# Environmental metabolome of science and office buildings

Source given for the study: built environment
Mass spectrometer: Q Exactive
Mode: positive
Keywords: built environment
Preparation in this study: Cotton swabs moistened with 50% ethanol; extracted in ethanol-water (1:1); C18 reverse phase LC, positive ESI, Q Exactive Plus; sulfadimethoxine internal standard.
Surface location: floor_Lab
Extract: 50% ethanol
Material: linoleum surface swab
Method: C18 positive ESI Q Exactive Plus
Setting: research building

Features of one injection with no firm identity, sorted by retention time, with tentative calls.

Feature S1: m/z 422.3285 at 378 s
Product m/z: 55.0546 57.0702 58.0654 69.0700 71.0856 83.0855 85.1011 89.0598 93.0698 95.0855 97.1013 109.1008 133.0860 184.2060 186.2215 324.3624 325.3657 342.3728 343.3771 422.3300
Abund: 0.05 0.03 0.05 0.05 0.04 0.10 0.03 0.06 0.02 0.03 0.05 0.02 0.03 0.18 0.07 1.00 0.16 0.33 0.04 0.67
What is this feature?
Mass differences fit SO3 to 342.3728. By mass alone: 89.0598 C4H9O2+, 83.0855 C6H11+, 69.0700 C5H9+, 58.0654 C3H8N+. Formula: undetermined. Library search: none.

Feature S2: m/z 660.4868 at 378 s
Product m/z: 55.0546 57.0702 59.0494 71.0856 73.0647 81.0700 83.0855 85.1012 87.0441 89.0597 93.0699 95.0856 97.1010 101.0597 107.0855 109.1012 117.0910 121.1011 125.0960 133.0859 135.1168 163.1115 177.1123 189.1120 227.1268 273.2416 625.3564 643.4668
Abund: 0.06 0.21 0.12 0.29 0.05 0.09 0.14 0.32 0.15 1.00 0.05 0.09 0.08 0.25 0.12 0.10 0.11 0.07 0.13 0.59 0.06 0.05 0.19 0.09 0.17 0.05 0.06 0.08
label: [C4H7+] [C4H9+] [C3H7O+] [C5H11+] [C4H9O+] [C6H9+] [C6H11+] [C6H13+] [C4H7O2+] [C4H9O2+] [C7H9+] [C7H11+] [C7H13+] [C5H9O2+] [C8H11+] [C8H13+] [C6H13O2+] [C9H13+] [C8H13O+] [C6H13O3+] [C10H15+] [C11H15O+] [C8H17O4+] [C9H17O4+] [C12H19O4+] [C16H33O3+] - -
Annotation?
Tentatively CCCCCCCCCCOCCOCCOCCOCCOCCOCCOCCOCCOCCOCCOCCO or a related isomer (C32H66O12, [M+NH4]+). Class: Organooxygen compounds. Confidence 0.51.
Candidates for C32H66O12 [M+NH4]+, with the chance of each: 0.37 CCCCCCCCCCOCCOCCOCCOCCOCCOCCOCCOCCOCCOCCOCCO; 0.63 other

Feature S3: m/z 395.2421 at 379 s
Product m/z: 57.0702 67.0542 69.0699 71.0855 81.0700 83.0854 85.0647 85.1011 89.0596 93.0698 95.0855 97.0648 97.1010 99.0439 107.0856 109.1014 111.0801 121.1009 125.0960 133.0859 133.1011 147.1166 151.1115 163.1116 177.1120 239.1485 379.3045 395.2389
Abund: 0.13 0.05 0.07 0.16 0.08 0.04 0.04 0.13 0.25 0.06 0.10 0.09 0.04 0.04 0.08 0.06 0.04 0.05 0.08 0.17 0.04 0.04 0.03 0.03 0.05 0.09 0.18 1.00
label: [C4H9+] [C5H7+] [C5H9+] [C5H11+] [C6H9+] [C6H11+] [C5H9O+] [C6H13+] [C4H9O2+] [C7H9+] [C7H11+] [C6H9O+] [C7H13+] [C5H7O2+] [C8H11+] [C8H13+] [C7H11O+] [C9H13+] [C8H13O+] [C6H13O3+] [C10H13+] [C11H15+] [C10H15O+] [C11H15O+] [C8H17O4+] [C10H23O6+ (loss of C10H13Na)] - [C20H36NaO6+ precursor]
What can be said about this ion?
Best ion formula, uncertain: C20H36NaO6+. A better scan would help confirm this. Confidence 0.72.

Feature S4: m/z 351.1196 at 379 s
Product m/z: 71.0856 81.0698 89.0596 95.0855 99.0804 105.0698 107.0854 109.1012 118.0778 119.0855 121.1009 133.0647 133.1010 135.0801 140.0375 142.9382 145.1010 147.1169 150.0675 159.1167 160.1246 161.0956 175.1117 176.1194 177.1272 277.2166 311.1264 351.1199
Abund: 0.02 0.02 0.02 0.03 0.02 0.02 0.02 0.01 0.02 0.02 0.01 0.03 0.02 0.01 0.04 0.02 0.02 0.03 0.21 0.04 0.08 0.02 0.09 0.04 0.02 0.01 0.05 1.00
label: [C5H11+] [C6H9+] - [C7H11+] [C6H11O+] [C8H9+] [C8H11+] [C8H13+] [C9H10+•] [C9H11+] [C9H13+] [C9H9O+] [C10H13+] [C9H11O+] - - [C11H13+] [C11H15+] [C9H10O2+•] [C12H15+ (loss of C7H5NaO5)] [C12H16+•] [C11H13O+ (loss of C8H7NaO4)] [C12H15O+ (loss of C7H5NaO4)] [C12H16O+•] [C12H17O+ (loss of C7H3NaO4)] - - [C19H20NaO5+ precursor]
Which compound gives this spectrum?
[M+Na]+ of C19H20O5; best candidate, uncertain: 2-(2-benzoyloxyethoxy)ethyl 4-methylbenzoate, Cc1ccc(C(=O)OCCOCCOC(=O)c2ccccc2)cc1. Class: Benzene and substituted derivatives. This ion alone may not settle the call. Confidence 0.54.

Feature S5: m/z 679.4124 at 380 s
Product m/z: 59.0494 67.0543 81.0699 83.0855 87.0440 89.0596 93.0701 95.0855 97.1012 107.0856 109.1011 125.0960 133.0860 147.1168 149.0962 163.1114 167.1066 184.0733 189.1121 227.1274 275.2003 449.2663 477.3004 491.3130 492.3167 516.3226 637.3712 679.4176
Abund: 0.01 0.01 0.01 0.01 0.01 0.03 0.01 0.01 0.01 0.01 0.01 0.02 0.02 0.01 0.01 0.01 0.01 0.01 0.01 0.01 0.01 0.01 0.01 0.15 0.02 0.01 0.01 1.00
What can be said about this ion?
By mass alone: 163.1114 C11H15O+, 133.0860 C6H13O3+, 125.0960 C8H13O+, 109.1011 C8H13+, 107.0856 C8H11+, 97.1012 C7H13+, 95.0855 C7H11+, 93.0701 C7H9+, 89.0596 C4H9O2+, 87.0440 C4H7O2+, 83.0855 C6H11+, 81.0699 C6H9+, 67.0543 C5H7+. Commonly read as 89.0596 (polyethylene glycol unit), though other structures fit. Formula: undetermined. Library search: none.

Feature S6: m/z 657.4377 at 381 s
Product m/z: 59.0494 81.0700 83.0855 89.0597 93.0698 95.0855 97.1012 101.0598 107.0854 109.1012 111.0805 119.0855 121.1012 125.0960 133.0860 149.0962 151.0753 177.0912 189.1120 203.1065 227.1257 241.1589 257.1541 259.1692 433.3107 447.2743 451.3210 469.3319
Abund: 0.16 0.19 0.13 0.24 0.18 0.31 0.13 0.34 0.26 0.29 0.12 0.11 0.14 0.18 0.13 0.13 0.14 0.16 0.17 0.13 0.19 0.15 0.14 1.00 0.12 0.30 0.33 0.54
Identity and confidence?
Formula candidates: C39H61O8+ (96% of fragment height). Top candidate: [M+H]+ of C39H60O8. If C39H61O8+: main product ions: 469.3319 C30H45O4+, 451.3210 C30H43O3+, 447.2743 C26H39O6+, 433.3107 C30H41O2+, 259.1692 C17H23O2+, 257.1541 C17H21O2+, 241.1589 C17H21O+, 203.1065 C13H15O2+, 189.1120 C9H17O4+, 177.0912 C11H13O2+, 151.0753 C9H11O2+, 149.0962 C10H13O+, 125.0960 C8H13O+, 121.1012 C9H13+, 119.0855 C9H11+, 111.0805 C7H11O+, 109.1012 C8H13+, 107.0854 C8H11+, 101.0598 C5H9O2+, 97.1012 C7H13+, 95.0855 C7H11+, 93.0698 C7H9+, 83.0855 C6H11+, 81.0700 C6H9+, 59.0494 C3H7O+. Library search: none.

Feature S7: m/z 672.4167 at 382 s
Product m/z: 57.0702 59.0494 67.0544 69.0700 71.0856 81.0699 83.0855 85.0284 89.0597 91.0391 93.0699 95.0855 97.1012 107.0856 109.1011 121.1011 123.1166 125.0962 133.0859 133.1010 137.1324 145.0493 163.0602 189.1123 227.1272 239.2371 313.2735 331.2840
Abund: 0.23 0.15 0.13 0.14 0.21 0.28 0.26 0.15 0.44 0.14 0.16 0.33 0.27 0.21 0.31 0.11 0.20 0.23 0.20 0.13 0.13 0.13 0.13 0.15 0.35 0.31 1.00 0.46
label: [C4H9+] [C3H7O+] [C5H7+] [C5H9+] [C5H11+] [C6H9+] [C6H11+] [C4H5O2+] [C4H9O2+] [C3H7O3+] [C7H9+] [C7H11+] [C7H13+] [C8H11+] [C8H13+] [C9H13+] [C9H15+] [C8H13O+] [C6H13O3+] [C10H13+] [C10H17+] [C6H9O4+] [C6H11O5+] [C9H17O4+] [C12H19O4+] [C16H31O+] [C19H37O3+] [C19H39O4+]
Annotation?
Best ion formula, uncertain: C31H62NO14+.

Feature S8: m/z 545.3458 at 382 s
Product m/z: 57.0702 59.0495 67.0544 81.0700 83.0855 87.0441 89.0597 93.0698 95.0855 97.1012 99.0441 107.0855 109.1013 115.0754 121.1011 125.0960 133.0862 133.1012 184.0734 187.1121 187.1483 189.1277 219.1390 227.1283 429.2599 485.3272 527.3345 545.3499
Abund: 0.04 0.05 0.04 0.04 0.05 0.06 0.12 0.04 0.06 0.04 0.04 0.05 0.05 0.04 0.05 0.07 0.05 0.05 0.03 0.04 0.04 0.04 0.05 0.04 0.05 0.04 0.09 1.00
label: [C4H9+] [C3H7O+] [C5H7+] [C6H9+] [C6H11+] [C4H7O2+] - [C7H9+] [C7H11+] [C7H13+] [C5H7O2+] [C8H11+] [C8H13+] [C6H11O2+] [C9H13+] [C8H13O+] - [C10H13+] [C9H12O4+•] [C13H15O+] [C14H19+] [C13H17O+] - [C12H19O4+] - [C30H45O5+ (loss of C2H4O2)] - [C32H49O7+ precursor]
Identity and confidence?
Best ion formula, uncertain: C32H49O7+. A better scan would help confirm this. Confidence 0.88.

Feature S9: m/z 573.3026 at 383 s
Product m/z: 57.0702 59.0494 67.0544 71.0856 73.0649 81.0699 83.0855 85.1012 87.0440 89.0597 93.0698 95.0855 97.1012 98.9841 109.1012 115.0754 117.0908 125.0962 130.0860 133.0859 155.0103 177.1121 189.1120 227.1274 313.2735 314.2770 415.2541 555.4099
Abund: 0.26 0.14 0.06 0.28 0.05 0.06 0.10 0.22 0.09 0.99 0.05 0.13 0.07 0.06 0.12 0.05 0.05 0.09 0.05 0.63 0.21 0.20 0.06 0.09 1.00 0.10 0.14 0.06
label: [C4H9+] [C3H7O+] [C5H7+] [C5H11+] [C4H9O+] [C6H9+] [C6H11+] [C6H13+] [C4H7O2+] [C4H9O2+] [C7H9+] [C7H11+] [C7H13+] [H4O4P+] [C8H13+] [C6H11O2+] [C6H13O2+] [C8H13O+] - [C6H13O3+] [C3H8O5P+] [C8H17O4+] [C9H17O4+] [C12H19O4+] [C19H37O3+] - - -
Best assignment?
A weak lead: LPI 16:0, C25H49O12P, [M+H]+. A better scan would help confirm this. Confidence 0.66.

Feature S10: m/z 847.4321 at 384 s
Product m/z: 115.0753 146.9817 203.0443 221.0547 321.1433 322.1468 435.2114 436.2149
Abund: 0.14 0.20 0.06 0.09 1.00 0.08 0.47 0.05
label: [C6H11O2+] [C2H5NaO4P+] [C6H13NaO4P+] [C6H15NaO5P+] [C12H27NaO6P+] - - -
Which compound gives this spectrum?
Best ion formula, uncertain: C36H74NaO16P2+. Confidence 0.80.
Candidates for C18H37O8P [2M+Na]+, with the chance of each: 0.14 CCCCOCCOP(=O)(OCCOCCCC)OCCOC(=O)CCC (in silico); 0.04 CCCCOCCOP(=O)(OCCOCCCC)OCCOC(=O)C(C)C (in silico); 0.04 bis(2-butoxyethyl) 2-(4-oxobutoxy)ethyl phosphate, CCCCOCCOP(=O)(OCCOCCCC)OCCOCCCC=O; 0.78 other

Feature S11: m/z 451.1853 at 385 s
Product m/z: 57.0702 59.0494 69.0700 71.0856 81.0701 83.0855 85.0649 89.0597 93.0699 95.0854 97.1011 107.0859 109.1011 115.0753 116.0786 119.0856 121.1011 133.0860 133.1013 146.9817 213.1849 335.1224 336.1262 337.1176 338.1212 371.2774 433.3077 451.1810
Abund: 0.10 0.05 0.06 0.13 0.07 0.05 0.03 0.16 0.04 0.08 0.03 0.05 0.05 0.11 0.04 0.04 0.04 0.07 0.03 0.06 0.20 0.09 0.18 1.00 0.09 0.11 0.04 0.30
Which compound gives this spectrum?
By mass alone: 133.0860 C6H13O3+, 115.0753 C6H11O2+, 109.1011 C8H13+, 107.0859 C8H11+, 95.0854 C7H11+, 89.0597 C4H9O2+, 83.0855 C6H11+, 81.0701 C6H9+, 71.0856 C5H11+, 69.0700 C5H9+, 59.0494 C3H7O+, 57.0702 C4H9+. Commonly read as 89.0597 (polyethylene glycol unit), though other structures fit. Formula candidates: C21H33NaO7P+ (81% of fragment height). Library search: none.

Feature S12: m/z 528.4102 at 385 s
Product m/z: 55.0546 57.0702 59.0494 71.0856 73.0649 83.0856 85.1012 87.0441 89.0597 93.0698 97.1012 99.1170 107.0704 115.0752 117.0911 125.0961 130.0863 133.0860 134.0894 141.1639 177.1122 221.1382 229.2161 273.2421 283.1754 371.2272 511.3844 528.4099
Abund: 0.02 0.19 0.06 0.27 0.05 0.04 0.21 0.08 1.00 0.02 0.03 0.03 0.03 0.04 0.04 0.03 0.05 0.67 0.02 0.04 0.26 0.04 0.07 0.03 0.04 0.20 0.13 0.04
label: - [C4H9+] [C3H7O+] [C5H11+] [C4H9O+] [C6H11+] [C6H13+] [C4H7O2+] [C4H9O2+] - - - - - [C6H13O2+] - - [C6H13O3+] - - [C8H17O4+] - [C14H29O2+] - [C12H27O7+] [C16H35O9+ (loss of C10H23N)] [C26H55O9+ (loss of NH3)] [C26H58NO9+ precursor]
Best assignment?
Likely CCCCCCCCCCOCCOCCOCCOCCOCCOCCOCCOCCO or a close isomer (C26H54O9, [M+NH4]+). Class: Organooxygen compounds. Confidence 0.70.
Candidates for C26H54O9 [M+NH4]+, with the chance of each: 0.70 CCCCCCCCCCOCCOCCOCCOCCOCCOCCOCCOCCO; 0.30 other

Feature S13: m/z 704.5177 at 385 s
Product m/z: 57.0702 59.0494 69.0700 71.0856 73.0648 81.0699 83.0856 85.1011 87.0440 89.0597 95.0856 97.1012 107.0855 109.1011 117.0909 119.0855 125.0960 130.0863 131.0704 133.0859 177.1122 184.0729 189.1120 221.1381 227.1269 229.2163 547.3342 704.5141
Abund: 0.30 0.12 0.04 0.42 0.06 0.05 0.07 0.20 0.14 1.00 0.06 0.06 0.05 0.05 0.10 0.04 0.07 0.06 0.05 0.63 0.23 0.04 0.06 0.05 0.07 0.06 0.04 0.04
label: [C4H9+] [C3H7O+] - [C5H11+] [C4H9O+] [C6H9+] [C6H11+] [C6H13+] [C4H7O2+] [C4H9O2+] [C7H11+] [C7H13+] [C8H11+] [C8H13+] [C6H13O2+] - [C8H13O+] - [C6H11O3+] [C6H13O3+] [C8H17O4+] - [C9H17O4+] [C10H21O5+] [C12H19O4+] [C14H29O2+] - [C34H74NO13+ precursor]
What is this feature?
Tentatively CCCCCCCCCCOCCOCCOCCOCCOCCOCCOCCOCCOCCOCCOCCOCCO or a related isomer (C34H70O13, [M+NH4]+). Class: Organooxygen compounds. Confidence 0.55.
Candidates for C34H70O13 [M+NH4]+, with the chance of each: 0.55 CCCCCCCCCCOCCOCCOCCOCCOCCOCCOCCOCCOCCOCCOCCOCCO; 0.45 other

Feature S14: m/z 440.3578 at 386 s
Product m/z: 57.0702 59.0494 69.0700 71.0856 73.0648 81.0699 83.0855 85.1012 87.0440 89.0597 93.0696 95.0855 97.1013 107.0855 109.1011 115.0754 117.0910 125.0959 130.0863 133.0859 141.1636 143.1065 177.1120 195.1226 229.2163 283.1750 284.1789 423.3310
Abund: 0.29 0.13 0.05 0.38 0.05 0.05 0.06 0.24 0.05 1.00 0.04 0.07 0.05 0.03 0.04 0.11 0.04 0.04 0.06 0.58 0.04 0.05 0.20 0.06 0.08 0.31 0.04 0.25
label: [C4H9+] [C3H7O+] [C5H9+] [C5H11+] [C4H9O+] [C6H9+] [C6H11+] [C6H13+] [C4H7O2+] [C4H9O2+] [C7H9+] [C7H11+] [C7H13+] - [C8H13+] [C6H11O2+] - - - [C6H13O3+] - [C8H15O2+] [C8H17O4+] [C8H19O5+] [C14H29O2+] [C12H27O7+ (loss of C10H23N)] - [C22H47O7+ (loss of NH3)]
What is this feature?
Tentatively CCCCCCCCCCOCCOCCOCCOCCOCCOCCO or a related isomer (C22H46O7, [M+NH4]+). Class: Organooxygen compounds. Confidence 0.62.
Candidates for C22H46O7 [M+NH4]+, with the chance of each: 0.62 CCCCCCCCCCOCCOCCOCCOCCOCCOCCO; 0.06 CC(C)CCCCCCCOCCOCCOCCOCCOCCOCCO; 0.32 other

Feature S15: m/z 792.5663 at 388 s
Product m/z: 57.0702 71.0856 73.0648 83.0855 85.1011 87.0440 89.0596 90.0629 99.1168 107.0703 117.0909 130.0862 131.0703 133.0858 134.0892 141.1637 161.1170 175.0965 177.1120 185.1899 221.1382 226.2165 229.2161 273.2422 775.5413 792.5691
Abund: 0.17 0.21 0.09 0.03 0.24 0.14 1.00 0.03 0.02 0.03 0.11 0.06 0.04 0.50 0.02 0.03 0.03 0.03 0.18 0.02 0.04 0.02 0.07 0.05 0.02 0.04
label: [C4H9+] [C5H11+] [C4H9O+] - [C6H13+] [C4H7O2+] [C4H9O2+] - - - [C6H13O2+] - - [C6H13O3+] - - - - [C8H17O4+] - - - [C14H29O2+] [C16H33O3+] - [C38H82NO15+ precursor]
What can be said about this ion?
Likely CCCCCCCCCCOCCOCCOCCOCCOCCOCCOCCOCCOCCOCCOCCOCCOCCOCCO or a close isomer (C38H78O15, [M+NH4]+). Class: Organooxygen compounds. Confidence 0.71.
Candidates for C38H78O15 [M+NH4]+, with the chance of each: 0.71 CCCCCCCCCCOCCOCCOCCOCCOCCOCCOCCOCCOCCOCCOCCOCCOCCOCCO; 0.29 other

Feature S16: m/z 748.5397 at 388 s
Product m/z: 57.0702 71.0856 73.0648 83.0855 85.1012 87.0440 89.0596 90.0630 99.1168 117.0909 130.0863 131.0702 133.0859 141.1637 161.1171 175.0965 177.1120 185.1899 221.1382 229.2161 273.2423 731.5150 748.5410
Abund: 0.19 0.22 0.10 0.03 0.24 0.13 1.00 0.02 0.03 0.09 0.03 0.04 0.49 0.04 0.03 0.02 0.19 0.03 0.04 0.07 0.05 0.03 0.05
label: [C4H9+] [C5H11+] [C4H9O+] - [C6H13+] [C4H7O2+] [C4H9O2+] - - [C6H13O2+] - - [C6H13O3+] - - - [C8H17O4+] - - [C14H29O2+] [C16H33O3+] - [C36H78NO14+ precursor]
Which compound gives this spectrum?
Tentatively CCCCCCCCCCOCCOCCOCCOCCOCCOCCOCCOCCOCCOCCOCCOCCOCCO or a related isomer (C36H74O14, [M+NH4]+). Class: Organooxygen compounds. Confidence 0.60.
Candidates for C36H74O14 [M+NH4]+, with the chance of each: 0.60 CCCCCCCCCCOCCOCCOCCOCCOCCOCCOCCOCCOCCOCCOCCOCCOCCO; 0.40 other

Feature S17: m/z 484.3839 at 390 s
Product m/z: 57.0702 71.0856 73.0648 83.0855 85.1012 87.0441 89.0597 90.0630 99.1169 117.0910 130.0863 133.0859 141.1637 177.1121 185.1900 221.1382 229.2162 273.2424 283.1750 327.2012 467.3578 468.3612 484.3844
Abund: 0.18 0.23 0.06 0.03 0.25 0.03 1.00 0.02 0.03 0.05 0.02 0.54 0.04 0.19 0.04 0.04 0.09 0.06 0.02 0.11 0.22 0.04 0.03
label: [C4H9+] [C5H11+] [C4H9O+] - [C6H13+] - [C4H9O2+] - - [C6H13O2+] - [C6H13O3+] - [C8H17O4+] - - [C14H29O2+] - - [C14H31O8+ (loss of C10H23N)] [C24H51O8+ (loss of NH3)] - [C24H54NO8+ precursor]
Best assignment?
Tentatively CCCCCCCCCCOCCOCCOCCOCCOCCOCCOCCO or a related isomer (C24H50O8, [M+NH4]+). Class: Organooxygen compounds. Confidence 0.68.
Candidates for C24H50O8 [M+NH4]+, with the chance of each: 0.68 CCCCCCCCCCOCCOCCOCCOCCOCCOCCOCCO; 0.32 other

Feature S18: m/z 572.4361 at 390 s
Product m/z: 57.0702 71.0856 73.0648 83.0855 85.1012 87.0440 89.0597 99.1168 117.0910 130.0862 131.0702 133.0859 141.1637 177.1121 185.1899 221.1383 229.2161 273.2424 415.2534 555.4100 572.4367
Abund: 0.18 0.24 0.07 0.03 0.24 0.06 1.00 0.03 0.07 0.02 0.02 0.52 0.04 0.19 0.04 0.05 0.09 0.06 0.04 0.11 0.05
label: [C4H9+] [C5H11+] [C4H9O+] - [C6H13+] [C4H7O2+] [C4H9O2+] - [C6H13O2+] - - [C6H13O3+] - [C8H17O4+] - [C10H21O5+] [C14H29O2+] [C16H33O3+] [C18H39O10+ (loss of C10H23N)] [C28H59O10+ (loss of NH3)] [C28H62NO10+ precursor]
Annotation?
Tentatively CCCCCCCCCCOCCOCCOCCOCCOCCOCCOCCOCCOCCO or a related isomer (C28H58O10, [M+NH4]+). Class: Organooxygen compounds. Confidence 0.54.
Candidates for C28H58O10 [M+NH4]+, with the chance of each: 0.54 CCCCCCCCCCOCCOCCOCCOCCOCCOCCOCCOCCOCCO; 0.04 CC(C)CCCCCCCOCCOCCOCCOCCOCCOCCOCCOCCOCCO; 0.42 other

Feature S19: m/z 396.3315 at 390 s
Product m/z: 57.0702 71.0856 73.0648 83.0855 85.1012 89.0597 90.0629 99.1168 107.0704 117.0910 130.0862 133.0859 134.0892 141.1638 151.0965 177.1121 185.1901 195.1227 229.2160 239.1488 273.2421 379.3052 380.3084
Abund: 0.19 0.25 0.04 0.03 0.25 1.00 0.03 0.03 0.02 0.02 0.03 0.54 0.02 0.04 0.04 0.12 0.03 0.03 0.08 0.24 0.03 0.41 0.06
label: [C4H9+] [C5H11+] [C4H9O+] - [C6H13+] [C4H9O2+] - - - - - [C6H13O3+] - - - [C8H17O4+] - - - [C10H23O6+ (loss of C10H23N)] - [C20H43O6+ (loss of NH3)] -
Which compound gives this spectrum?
Tentatively 2-[2-[2-[2-(2-decoxyethoxy)ethoxy]ethoxy]ethoxy]ethanol, CCCCCCCCCCOCCOCCOCCOCCOCCO or a related isomer (C20H42O6, [M+NH4]+). Class: Organooxygen compounds. Confidence 0.53.
Candidates for C20H42O6 [M+NH4]+, with the chance of each: 0.53 2-[2-[2-[2-(2-decoxyethoxy)ethoxy]ethoxy]ethoxy]ethanol, CCCCCCCCCCOCCOCCOCCOCCOCCO; 0.06 CCCCC(C)CCCCOCCOCCOCCOCCOCCO; 0.05 CCCCCCC(C)CCOCCOCCOCCOCCOCCO; 0.04 CC(C)CCCCCCCOCCOCCOCCOCCOCCO; 0.04 CCCCCC(C)CCCOCCOCCOCCOCCOCCO; 0.28 other
